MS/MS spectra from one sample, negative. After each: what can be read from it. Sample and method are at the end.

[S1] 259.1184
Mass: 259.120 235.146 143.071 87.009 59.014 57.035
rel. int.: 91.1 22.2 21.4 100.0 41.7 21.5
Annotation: Likely formula C12H20O6 ([M-H]-, ion C12H19O6-). Elutes at 1745 s. Collision energy 30.
Peak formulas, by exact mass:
57.035 C3H5O-
59.014 C2H3O2-
87.009 C3H3O3-
143.071 C7H11O3-
259.120 C12H19O6- precursor
Ranked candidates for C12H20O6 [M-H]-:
8-[(2S,4S)-2,4-dihydroxy-3-oxooxolan-2-yl]octanoic acid, O=C(O)CCCCCCCC1(O)OCC(O)C1=O, p=0.26
CC(C)=C(O)C1(O)C(O)C(O)C(O)(C=O)C1(C)C, p=0.04
OC1OC2COC3(CCCCC3)OC2C(O)C1O, p=0.03
not listed, p=0.67

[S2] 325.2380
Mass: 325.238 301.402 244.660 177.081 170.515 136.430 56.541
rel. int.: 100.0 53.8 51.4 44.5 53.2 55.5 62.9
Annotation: Composition C19H33O4-; not identified further. This ion alone may not settle the call. Some main peaks are unassigned, so the spectrum may be mixed. The spectrum may be mixed. Elutes at 1790 s. Collision energy 30.

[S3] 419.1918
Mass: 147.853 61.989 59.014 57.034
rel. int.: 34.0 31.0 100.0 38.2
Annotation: Best ion formula, uncertain: C19H31O10-. The spectrum may be mixed. Elutes at 1798 s. Collision energy 30.
Peak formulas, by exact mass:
57.034 C3H5O-
59.014 C2H3O2-

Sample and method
Instrument: Thermo Orbitrap ID-X Tribrid
Run type: pooled QC
Method: negative mode lipidomics, C18
Sample: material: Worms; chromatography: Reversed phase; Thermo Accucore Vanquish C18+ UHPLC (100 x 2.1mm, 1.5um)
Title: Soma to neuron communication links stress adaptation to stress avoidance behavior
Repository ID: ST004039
